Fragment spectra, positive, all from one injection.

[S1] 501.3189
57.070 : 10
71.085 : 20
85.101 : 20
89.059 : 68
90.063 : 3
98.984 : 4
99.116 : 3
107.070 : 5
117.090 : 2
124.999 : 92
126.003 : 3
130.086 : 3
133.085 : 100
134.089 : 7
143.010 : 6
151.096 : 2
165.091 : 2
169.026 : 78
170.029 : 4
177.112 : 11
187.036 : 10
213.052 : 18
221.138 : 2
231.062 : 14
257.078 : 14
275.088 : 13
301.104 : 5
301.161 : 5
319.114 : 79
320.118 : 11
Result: Tentatively CCCCCCCCCCCCCOCCOCCOCCOCCOCCOP(=O)(O)O or a related isomer (C23H49O9P, [M+H]+). Class: Organic phosphoric acids and derivatives. Estimated probability 0.51. Retention 594 s.
Chance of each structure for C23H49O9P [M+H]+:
  CCCCCCCCCCCCCOCCOCCOCCOCCOCCOP(=O)(O)O, p=0.21
  something else, p=0.79
Peak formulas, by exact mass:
  57.070 = C4H9+
  71.085 = C5H11+
  85.101 = C6H13+
  89.059 = C4H9O2+
  98.984 = H4O4P+
  107.070 = C4H11O3+
  124.999 = C2H6O4P+
  143.010 = C2H8O5P+
  169.026 = C4H10O5P+
  177.112 = C8H17O4+
  187.036 = C4H12O6P+
  213.052 = C6H14O6P+
  231.062 = C6H16O7P+
  257.078 = C8H18O7P+
  275.088 = C8H20O8P+
  301.104 = C10H22O8P+
  319.114 = C10H24O9P+

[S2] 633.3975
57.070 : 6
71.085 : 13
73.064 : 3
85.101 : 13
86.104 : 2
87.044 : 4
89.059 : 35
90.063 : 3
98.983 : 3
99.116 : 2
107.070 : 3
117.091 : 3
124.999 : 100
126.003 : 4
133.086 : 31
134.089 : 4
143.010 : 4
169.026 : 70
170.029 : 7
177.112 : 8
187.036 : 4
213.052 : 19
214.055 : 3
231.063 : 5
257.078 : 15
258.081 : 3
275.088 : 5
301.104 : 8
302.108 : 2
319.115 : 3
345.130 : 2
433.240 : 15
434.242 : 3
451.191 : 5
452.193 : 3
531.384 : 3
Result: Low-mass fragments fit 89.059 C4H9O2+, 85.101 C6H13+, 71.085 C5H11+, 57.070 C4H9+. Often a marker: 89.059 (polyethylene glycol unit); isomers are possible. Candidate ion formulas, none certain: C34H58NaO9+ 0.23. Retention 595 s.

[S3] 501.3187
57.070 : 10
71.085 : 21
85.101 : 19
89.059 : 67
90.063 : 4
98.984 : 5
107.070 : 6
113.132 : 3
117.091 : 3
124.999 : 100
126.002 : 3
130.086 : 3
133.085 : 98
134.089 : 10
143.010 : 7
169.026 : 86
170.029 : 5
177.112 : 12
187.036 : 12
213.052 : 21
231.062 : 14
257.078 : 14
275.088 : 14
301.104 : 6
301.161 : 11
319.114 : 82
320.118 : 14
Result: Tentatively CCCCCCCCCCCCCOCCOCCOCCOCCOCCOP(=O)(O)O or a related isomer (C23H49O9P, [M+H]+). Class: Organic phosphoric acids and derivatives. Estimated probability 0.51. Retention 595 s.
Chance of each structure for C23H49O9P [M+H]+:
  CCCCCCCCCCCCCOCCOCCOCCOCCOCCOP(=O)(O)O, p=0.21
  something else, p=0.79
Peak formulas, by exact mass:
  57.070 = C4H9+
  71.085 = C5H11+
  85.101 = C6H13+
  89.059 = C4H9O2+
  98.984 = H4O4P+
  107.070 = C4H11O3+
  124.999 = C2H6O4P+
  143.010 = C2H8O5P+
  169.026 = C4H10O5P+
  177.112 = C8H17O4+
  187.036 = C4H12O6P+
  213.052 = C6H14O6P+
  231.062 = C6H16O7P+
  257.078 = C8H18O7P+
  275.088 = C8H20O8P+
  301.104 = C10H22O8P+
  319.114 = C10H24O9P+

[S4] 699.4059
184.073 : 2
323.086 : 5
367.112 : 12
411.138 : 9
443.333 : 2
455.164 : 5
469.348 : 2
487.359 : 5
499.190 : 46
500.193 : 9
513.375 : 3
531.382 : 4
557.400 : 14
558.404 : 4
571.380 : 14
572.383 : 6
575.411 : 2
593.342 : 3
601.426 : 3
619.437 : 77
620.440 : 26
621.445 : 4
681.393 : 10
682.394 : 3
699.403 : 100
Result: Tentatively CCCCCCCCCCCCCOCCOCCOCCOCCOCCOCCOCCOCCOCCOP(=O)(O)O or a related isomer (C31H65O13P, [M+Na]+). Estimated probability 0.55. Retention 597 s.
Chance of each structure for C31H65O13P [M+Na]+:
  CCCCCCCCCCCCCOCCOCCOCCOCCOCCOCCOCCOCCOCCOP(=O)(O)O, p=0.55
  something else, p=0.45
Peak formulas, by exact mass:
  323.086 = C10H21NaO8P+
  367.112 = C12H25NaO9P+
  411.138 = C14H29NaO10P+
  455.164 = C16H33NaO11P+
  487.359 = C25H52NaO7+
  499.190 = C18H37NaO12P+
  557.400 = C29H58NaO8+
  619.437 = C31H64NaO10+
  681.393 = C31H63NaO12P+
  699.403 = C31H65NaO13P+ (precursor)

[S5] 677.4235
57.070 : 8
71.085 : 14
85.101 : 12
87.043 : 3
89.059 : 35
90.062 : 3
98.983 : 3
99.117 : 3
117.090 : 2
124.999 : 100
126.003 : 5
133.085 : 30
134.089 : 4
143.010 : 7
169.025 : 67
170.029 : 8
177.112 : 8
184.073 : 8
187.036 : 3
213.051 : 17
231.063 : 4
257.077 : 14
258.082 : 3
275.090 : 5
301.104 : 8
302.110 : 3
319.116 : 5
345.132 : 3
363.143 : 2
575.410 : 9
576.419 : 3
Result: Tentatively CCCCCCCCCCCCCOCCOCCOCCOCCOCCOCCOCCOCCOCCOP(=O)(O)O or a related isomer (C31H65O13P, [M+H]+). Estimated probability 0.66. Retention 599 s.
Chance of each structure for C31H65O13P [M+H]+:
  CCCCCCCCCCCCCOCCOCCOCCOCCOCCOCCOCCOCCOCCOP(=O)(O)O, p=0.66
  something else, p=0.34
Peak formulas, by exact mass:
  57.070 = C4H9+
  71.085 = C5H11+
  85.101 = C6H13+
  89.059 = C4H9O2+
  124.999 = C2H6O4P+
  143.010 = C2H8O5P+
  169.025 = C4H10O5P+
  177.112 = C8H17O4+
  213.051 = C6H14O6P+
  257.077 = C8H18O7P+
  275.090 = C15H15O5+
  301.104 = C10H22O8P+
  319.116 = C17H19O6+

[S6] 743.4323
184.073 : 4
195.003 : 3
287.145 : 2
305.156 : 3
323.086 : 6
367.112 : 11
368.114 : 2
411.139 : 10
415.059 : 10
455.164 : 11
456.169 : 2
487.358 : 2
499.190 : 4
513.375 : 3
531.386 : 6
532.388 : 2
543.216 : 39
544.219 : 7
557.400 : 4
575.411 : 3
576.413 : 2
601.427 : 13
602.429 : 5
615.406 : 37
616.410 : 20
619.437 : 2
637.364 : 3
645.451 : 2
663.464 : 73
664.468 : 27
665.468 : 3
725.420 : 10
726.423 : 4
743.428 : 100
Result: Precursor loses H2O to 725.420, HPO3 to 663.464. Retention 599 s.

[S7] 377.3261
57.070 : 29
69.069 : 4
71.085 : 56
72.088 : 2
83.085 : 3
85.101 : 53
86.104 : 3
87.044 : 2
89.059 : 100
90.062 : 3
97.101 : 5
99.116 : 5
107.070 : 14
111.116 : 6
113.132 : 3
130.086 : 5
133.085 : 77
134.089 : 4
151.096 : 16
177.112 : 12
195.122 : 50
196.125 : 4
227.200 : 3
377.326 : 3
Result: Tentatively 2-[2-[2-(2-tridecoxyethoxy)ethoxy]ethoxy]ethanol, CCCCCCCCCCCCCOCCOCCOCCOCCO or a related isomer (C21H44O5, [M+H]+). Estimated probability 0.58. Retention 608 s.
Chance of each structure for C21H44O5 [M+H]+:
  2-[2-[2-(2-tridecoxyethoxy)ethoxy]ethoxy]ethanol, CCCCCCCCCCCCCOCCOCCOCCOCCO, p=0.58
  something else, p=0.42
Peak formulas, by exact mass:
  57.070 = C4H9+
  69.069 = C5H9+
  71.085 = C5H11+
  85.101 = C6H13+
  97.101 = C7H13+
  99.116 = C7H15+
  107.070 = C4H11O3+
  111.116 = C8H15+
  151.096 = C6H15O4+
  195.122 = C8H19O5+
  377.326 = C21H45O5+ (precursor)

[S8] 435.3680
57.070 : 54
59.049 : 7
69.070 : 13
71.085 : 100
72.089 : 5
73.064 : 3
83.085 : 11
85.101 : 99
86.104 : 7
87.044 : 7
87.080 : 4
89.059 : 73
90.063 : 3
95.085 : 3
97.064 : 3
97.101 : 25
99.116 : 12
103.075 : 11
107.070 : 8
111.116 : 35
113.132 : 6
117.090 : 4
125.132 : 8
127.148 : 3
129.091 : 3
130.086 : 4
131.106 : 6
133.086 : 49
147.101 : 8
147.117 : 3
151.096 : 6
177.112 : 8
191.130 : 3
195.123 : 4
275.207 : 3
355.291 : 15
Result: Tentatively CCCCCCCCCCCCCCOCCOCCOCCOCCOCCO or a related isomer (C24H50O6, [M+H]+). Class: Organooxygen compounds. Estimated probability 0.51. Retention 622 s.
Chance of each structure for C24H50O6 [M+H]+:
  CCCCCCCCCCCCCCOCCOCCOCCOCCOCCO, p=0.51
  something else, p=0.49
Peak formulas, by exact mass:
  57.070 = C4H9+
  59.049 = C3H7O+
  69.070 = C5H9+
  71.085 = C5H11+
  83.085 = C6H11+
  85.101 = C6H13+
  87.044 = C4H7O2+
  97.101 = C7H13+
  99.116 = C7H15+
  103.075 = C5H11O2+
  107.070 = C4H11O3+
  111.116 = C8H15+
  113.132 = C8H17+
  125.132 = C9H17+
  131.106 = C7H15O2+
  147.101 = C7H15O3+
  151.096 = C6H15O4+

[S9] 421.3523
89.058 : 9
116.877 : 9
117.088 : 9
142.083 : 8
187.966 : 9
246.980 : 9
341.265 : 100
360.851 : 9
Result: The ion is C23H49O6+. A better scan would help confirm this. Retention 622 s.

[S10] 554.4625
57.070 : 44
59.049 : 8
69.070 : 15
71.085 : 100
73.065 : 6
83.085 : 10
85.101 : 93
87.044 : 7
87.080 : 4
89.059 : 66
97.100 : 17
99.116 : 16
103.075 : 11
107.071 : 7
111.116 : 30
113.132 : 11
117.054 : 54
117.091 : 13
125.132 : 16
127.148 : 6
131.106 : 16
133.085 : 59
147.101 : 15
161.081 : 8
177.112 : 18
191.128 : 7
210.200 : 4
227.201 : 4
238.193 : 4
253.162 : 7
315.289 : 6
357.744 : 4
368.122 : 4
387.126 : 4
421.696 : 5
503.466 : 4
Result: Tentatively CCCCCCCCCCCCCCCOCCOCCOCCOCCOCCOCCOCCO or a related isomer (C29H60O8, [M+NH4]+). Estimated probability 0.51. Retention 629 s.
Chance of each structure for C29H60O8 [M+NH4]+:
  CCCCCCCCCCCCOCC(C)OCC(C)OCC(C)OCCOCCOCCOCCO, p=0.08
  CCCCCCCCCCCCCCCOCCOCCOCCOCCOCCOCCOCCO, p=0.07
  CCCCCCCCCCCCCOCC(C)OCC(C)OCCOCCOCCOCCOCCO, p=0.06
  CCCCCCCCCCCCCCOCC(C)OCCOCCOCCOCCOCCOCCO, p=0.04
  something else, p=0.75
Peak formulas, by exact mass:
  57.070 = C4H9+
  59.049 = C3H7O+
  69.070 = C5H9+
  71.085 = C5H11+
  73.065 = C4H9O+
  83.085 = C6H11+
  85.101 = C6H13+
  87.044 = C4H7O2+
  97.100 = C7H13+
  99.116 = C7H15+
  103.075 = C5H11O2+
  107.071 = C4H11O3+
  111.116 = C8H15+
  113.132 = C8H17+
  117.054 = C5H9O3+
  117.091 = C6H13O2+
  125.132 = C9H17+
  127.148 = C9H19+
  131.106 = C7H15O2+
  147.101 = C7H15O3+
  161.081 = C7H13O4+

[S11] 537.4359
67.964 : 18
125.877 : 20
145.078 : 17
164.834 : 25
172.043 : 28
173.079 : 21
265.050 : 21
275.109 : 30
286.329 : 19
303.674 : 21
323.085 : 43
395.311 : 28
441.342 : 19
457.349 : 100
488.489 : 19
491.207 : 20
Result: The ion is C29H61O8+. A better scan would help confirm this. Retention 631 s.

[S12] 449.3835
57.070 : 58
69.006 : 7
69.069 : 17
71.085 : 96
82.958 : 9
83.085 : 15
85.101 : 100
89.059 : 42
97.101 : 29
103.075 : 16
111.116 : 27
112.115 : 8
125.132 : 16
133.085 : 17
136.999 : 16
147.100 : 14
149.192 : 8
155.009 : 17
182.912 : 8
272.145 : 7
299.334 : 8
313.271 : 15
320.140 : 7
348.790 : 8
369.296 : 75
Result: Best ion formula, uncertain: C25H53O6+. Estimated probability 0.51. Retention 634 s.
Chance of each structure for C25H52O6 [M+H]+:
  CCCCCCCCCCCCCOCC(C)OCC(C)OCCOCCOCCO, p=0.10
  CCCCCCCCCCCCOCC(C)OCC(C)OCC(C)OCCOCCO, p=0.06
  something else, p=0.84
Peak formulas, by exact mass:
  57.070 = C4H9+
  69.069 = C5H9+
  71.085 = C5H11+
  83.085 = C6H11+
  85.101 = C6H13+
  97.101 = C7H13+
  103.075 = C5H11O2+
  111.116 = C8H15+
  125.132 = C9H17+

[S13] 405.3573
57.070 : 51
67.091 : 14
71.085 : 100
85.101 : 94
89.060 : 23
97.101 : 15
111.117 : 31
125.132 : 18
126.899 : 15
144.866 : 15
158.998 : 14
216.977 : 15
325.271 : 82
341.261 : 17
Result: Likely formula C23H48O5 ([M+H]+, ion C23H49O5+). A better scan would help confirm this. Estimated probability 0.75. Retention 634 s.
Peak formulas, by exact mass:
  57.070 = C4H9+
  71.085 = C5H11+
  85.101 = C6H13+
  97.101 = C7H13+
  111.117 = C8H15+
  125.132 = C9H17+

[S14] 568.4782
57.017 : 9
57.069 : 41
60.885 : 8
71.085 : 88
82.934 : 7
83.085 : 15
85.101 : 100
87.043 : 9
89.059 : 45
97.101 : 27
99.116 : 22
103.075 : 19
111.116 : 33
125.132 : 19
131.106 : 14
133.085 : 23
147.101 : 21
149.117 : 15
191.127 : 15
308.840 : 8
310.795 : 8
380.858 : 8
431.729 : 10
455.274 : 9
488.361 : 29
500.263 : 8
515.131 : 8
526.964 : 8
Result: Likely formula C30H62O8 ([M+NH4]+, ion C30H66NO8+). Class: Organooxygen compounds. Estimated probability 0.93. Retention 641 s.
Chance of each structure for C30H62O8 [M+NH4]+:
  CCCCCCCCCCCCCOCC(C)OCC(C)OCC(C)OCCOCCOCCOCCO, p=0.20
  CCCCCCCCCCCCCOCCOCCOCCOCCOCCOCCOCCOC(C)C, p=0.05
  something else, p=0.75
Peak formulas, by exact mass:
  57.069 = C4H9+
  71.085 = C5H11+
  83.085 = C6H11+
  85.101 = C6H13+
  87.043 = C4H7O2+
  97.101 = C7H13+
  99.116 = C7H15+
  103.075 = C5H11O2+
  111.116 = C8H15+
  125.132 = C9H17+
  131.106 = C7H15O2+
  147.101 = C7H15O3+
  149.117 = C7H17O3+
  191.127 = C9H19O4+

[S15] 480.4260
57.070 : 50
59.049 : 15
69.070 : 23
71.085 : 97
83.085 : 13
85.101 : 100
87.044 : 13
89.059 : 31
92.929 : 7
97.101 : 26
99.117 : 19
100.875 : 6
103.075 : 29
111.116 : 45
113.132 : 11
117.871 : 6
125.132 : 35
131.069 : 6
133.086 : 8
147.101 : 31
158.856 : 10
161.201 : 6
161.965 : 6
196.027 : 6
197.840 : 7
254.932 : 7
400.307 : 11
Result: Tentatively CCCCCCCCCCCCCOCC(C)OCC(C)OCC(C)OCCOCCO or a related isomer (C26H54O6, [M+NH4]+). Class: Organooxygen compounds. Estimated probability 0.51. Retention 647 s.
Chance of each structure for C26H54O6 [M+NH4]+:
  CCCCCCCCCCCCCOCC(C)OCC(C)OCC(C)OCCOCCO, p=0.35
  CCCCCCCCCCCCCCOCC(C)OCC(C)OCCOCCOCCO, p=0.05
  something else, p=0.60
Peak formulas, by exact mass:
  57.070 = C4H9+
  59.049 = C3H7O+
  69.070 = C5H9+
  71.085 = C5H11+
  83.085 = C6H11+
  85.101 = C6H13+
  87.044 = C4H7O2+
  97.101 = C7H13+
  99.117 = C7H15+
  103.075 = C5H11O2+
  111.116 = C8H15+
  113.132 = C8H17+
  125.132 = C9H17+
  131.069 = C6H11O3+
  147.101 = C7H15O3+

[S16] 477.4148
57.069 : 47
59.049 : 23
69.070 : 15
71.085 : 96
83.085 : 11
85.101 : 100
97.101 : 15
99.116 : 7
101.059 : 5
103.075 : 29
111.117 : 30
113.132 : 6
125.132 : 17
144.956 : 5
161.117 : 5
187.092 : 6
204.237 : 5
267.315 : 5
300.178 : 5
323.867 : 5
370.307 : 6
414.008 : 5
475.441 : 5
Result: Best ion formula, uncertain: C27H57O6+. Estimated probability 0.53. Retention 662 s.
Chance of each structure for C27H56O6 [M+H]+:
  CCCCCCCCCCCCCCOCC(C)OCC(C)OCC(C)OCCOCCO, p=0.06
  CCCCCCCCCCCCOCC(C)OCC(C)OCC(C)OCC(C)OCC(C)O (in silico), p=0.05
  CCCCCCCCCCCCCOCC(C)OCC(C)OCC(C)OCC(C)OCCO (in silico), p=0.04
  something else, p=0.85
Peak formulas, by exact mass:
  57.069 = C4H9+
  59.049 = C3H7O+
  69.070 = C5H9+
  71.085 = C5H11+
  83.085 = C6H11+
  85.101 = C6H13+
  97.101 = C7H13+
  99.116 = C7H15+
  101.059 = C5H9O2+
  103.075 = C5H11O2+
  111.117 = C8H15+
  113.132 = C8H17+
  125.132 = C9H17+
  161.117 = C8H17O3+

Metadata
Source given for the study: environmental samples
Mass spectrometer: LTQ Orbitrap Elite
Study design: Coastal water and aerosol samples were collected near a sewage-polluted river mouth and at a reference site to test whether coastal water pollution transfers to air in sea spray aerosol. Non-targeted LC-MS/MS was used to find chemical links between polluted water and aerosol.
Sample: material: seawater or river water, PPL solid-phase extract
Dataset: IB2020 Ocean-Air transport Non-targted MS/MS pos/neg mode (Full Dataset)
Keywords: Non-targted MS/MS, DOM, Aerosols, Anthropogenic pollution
